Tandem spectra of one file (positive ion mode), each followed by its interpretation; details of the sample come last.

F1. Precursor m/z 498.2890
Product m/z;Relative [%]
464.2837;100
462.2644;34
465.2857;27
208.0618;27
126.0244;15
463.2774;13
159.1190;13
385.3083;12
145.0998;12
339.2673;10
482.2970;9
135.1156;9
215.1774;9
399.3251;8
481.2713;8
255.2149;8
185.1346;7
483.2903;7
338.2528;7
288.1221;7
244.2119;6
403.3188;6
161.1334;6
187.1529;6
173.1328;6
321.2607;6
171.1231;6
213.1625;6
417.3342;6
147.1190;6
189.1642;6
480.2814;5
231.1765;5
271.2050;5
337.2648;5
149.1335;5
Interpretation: Tentative composition C26H44NO6S+. Retention 6.2 min.

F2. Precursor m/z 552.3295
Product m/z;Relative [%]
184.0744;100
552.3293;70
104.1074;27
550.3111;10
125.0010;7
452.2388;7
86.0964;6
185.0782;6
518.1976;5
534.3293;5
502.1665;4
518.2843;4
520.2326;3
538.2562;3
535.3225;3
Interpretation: Tentatively the lipid LPC 18:2;O2 (C26H50NO9P, [M+H]+). A better scan would help confirm this. Estimated probability 0.70. Retention 6.2 min.
Annotated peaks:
552.3293 = C26H51NO9P+ precursor
184.0744 = C5H15NO4P+
125.0010 = C2H6O4P+
104.1074 = C5H14NO+
86.0964 = C5H12N+

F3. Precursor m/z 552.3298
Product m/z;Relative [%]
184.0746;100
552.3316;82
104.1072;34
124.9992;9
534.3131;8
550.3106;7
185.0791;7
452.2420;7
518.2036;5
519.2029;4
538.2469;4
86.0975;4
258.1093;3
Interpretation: Tentatively the lipid LPC 18:2;O2 (C26H50NO9P, [M+H]+). A better scan would help confirm this. Estimated probability 0.70. Retention 6.3 min.
Annotated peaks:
552.3316 = C26H51NO9P+ precursor
452.2420 = C20H39NO8P+
184.0746 = C5H15NO4P+
104.1072 = C5H14NO+

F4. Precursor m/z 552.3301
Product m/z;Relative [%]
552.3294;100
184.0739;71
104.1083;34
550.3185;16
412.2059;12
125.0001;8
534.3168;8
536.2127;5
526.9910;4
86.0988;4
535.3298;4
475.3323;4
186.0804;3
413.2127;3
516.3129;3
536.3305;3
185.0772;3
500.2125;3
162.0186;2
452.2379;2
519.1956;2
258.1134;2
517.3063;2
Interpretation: Ion formula C26H51NO9P+; adduct and structure open. A better scan would help confirm this. Estimated probability 0.94. Retention 6.3 min.
Annotated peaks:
552.3294 = C26H51NO9P+ precursor
184.0739 = C5H15NO4P+
125.0001 = C2H6O4P+
104.1083 = C5H14NO+

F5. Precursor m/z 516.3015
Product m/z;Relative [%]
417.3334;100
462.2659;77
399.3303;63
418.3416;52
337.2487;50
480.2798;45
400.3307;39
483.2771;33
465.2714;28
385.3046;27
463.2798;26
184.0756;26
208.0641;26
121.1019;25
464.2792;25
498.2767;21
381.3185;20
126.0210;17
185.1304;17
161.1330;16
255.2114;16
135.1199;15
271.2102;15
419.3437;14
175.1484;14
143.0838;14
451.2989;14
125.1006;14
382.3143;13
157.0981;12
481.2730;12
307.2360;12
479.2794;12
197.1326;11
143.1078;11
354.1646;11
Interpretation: Tentative composition C22H46NO12+. This spectrum alone may not be enough to confirm it. Retention 6.3 min.

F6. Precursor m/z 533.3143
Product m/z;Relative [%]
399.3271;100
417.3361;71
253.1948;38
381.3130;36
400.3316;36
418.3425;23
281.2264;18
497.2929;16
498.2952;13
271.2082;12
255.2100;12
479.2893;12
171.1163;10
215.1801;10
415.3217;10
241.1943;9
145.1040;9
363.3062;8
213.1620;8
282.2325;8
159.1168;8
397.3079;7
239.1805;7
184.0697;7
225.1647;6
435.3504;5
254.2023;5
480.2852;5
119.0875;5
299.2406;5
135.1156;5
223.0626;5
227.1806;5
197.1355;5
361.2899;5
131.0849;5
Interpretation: Ion formula C27H49O8S+; adduct and structure open. A better scan would help confirm this. Retention 6.3 min.

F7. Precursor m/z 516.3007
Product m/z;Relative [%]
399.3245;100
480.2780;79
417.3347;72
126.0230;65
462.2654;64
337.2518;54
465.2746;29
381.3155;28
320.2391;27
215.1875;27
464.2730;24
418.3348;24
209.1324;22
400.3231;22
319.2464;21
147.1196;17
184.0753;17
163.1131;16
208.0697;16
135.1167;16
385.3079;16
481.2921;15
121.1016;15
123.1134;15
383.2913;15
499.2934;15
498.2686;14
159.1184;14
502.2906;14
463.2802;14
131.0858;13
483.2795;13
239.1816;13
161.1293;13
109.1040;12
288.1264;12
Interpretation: Tentative composition C26H46NO7S+. A better scan would help confirm this. Retention 6.3 min.

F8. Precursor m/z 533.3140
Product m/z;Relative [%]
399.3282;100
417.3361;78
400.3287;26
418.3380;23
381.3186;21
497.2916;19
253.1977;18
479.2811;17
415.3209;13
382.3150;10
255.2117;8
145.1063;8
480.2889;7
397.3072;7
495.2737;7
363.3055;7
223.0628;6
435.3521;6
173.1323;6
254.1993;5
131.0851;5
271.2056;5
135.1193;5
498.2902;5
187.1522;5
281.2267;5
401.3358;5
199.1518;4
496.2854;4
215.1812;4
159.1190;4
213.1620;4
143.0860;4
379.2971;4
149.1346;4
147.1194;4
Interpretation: Ion formula C27H49O8S+; adduct and structure open. A better scan would help confirm this. Retention 6.3 min.

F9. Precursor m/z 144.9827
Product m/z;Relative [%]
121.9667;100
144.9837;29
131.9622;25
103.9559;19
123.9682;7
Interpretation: Probably not a sample metabolite as such: chromium adduct ion, CrC2H7NO3+. A better scan would help confirm this. Estimated probability 0.84. Retention 6.3 min.

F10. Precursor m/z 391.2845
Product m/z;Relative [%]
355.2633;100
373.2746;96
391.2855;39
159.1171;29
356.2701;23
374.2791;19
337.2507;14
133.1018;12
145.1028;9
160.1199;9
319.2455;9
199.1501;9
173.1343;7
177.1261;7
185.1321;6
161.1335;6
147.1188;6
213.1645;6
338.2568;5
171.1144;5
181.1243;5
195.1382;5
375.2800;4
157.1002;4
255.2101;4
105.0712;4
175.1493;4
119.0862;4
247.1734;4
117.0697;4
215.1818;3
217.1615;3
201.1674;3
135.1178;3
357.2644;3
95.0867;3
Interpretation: Ion formula C24H39O4+; adduct and structure open. A better scan would help confirm this. Retention 6.4 min.

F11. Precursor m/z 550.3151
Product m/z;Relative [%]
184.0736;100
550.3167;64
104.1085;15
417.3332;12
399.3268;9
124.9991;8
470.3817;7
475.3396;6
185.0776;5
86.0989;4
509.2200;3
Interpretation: Ion formula C26H49NO9P+; adduct and structure open. Class: Glycerophospholipids. A better scan would help confirm this. Estimated probability 0.95. Retention 6.4 min.
Annotated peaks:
550.3167 = C26H49NO9P+ precursor
184.0736 = C5H15NO4P+

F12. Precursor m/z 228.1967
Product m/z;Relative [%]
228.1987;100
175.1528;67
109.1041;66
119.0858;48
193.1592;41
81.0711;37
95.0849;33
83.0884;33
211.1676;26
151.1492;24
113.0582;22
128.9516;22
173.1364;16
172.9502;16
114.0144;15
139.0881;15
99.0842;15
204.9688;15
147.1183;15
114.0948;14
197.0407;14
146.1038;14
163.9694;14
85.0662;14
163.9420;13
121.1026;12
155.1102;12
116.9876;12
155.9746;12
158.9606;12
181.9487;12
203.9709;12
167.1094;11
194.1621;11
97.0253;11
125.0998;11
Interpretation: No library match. No formula scored well. Small ions: 151.1492 C11H19+. Retention 6.4 min.

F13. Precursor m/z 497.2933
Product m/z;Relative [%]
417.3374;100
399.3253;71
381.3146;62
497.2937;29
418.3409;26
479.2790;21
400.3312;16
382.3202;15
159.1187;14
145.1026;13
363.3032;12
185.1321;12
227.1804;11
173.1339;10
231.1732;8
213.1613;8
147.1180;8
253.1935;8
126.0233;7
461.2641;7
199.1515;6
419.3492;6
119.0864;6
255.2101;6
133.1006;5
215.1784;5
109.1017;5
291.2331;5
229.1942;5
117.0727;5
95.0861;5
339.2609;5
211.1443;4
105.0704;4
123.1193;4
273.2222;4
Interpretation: Ion formula C27H45O6S+; adduct and structure open. May be an in-source fragment. Retention 6.4 min.

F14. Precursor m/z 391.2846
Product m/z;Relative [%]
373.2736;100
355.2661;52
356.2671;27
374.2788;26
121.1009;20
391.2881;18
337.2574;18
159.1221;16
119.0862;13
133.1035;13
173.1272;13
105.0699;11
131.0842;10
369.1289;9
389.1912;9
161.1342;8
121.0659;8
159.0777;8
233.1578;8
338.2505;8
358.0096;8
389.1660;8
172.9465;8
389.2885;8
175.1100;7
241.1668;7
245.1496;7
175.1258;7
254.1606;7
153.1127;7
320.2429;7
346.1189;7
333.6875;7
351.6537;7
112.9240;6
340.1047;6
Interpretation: C24H39O4+; most likely C24H38O4 as [M+H]+. No structure assigned. Retention 6.4 min.

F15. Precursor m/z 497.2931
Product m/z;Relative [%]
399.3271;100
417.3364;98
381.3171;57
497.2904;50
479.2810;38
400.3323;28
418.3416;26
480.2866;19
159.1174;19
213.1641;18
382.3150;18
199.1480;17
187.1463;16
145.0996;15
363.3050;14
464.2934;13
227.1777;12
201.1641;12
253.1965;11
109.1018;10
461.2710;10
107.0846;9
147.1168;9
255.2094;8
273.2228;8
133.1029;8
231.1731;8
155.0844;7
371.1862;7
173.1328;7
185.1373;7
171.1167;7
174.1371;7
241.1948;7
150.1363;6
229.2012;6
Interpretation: Ion formula C27H45O6S+; adduct and structure open. May be an in-source fragment. Retention 6.4 min.

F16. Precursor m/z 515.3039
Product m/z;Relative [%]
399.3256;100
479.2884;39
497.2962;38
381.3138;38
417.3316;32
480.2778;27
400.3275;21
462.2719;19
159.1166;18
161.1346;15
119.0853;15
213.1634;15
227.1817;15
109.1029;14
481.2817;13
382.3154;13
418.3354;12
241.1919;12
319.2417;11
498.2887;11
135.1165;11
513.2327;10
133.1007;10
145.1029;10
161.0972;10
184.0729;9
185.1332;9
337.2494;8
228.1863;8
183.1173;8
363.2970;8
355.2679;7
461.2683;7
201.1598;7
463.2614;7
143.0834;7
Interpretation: Ion formula C27H47O7S+; adduct and structure open. Retention 6.4 min.

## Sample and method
Sample origin: Mus musculus
Mass spectrometer: maXis 4G
This injection: setting: germ-free; dose: undiluted; extract: methanol; material: portal vein blood plasma
Study: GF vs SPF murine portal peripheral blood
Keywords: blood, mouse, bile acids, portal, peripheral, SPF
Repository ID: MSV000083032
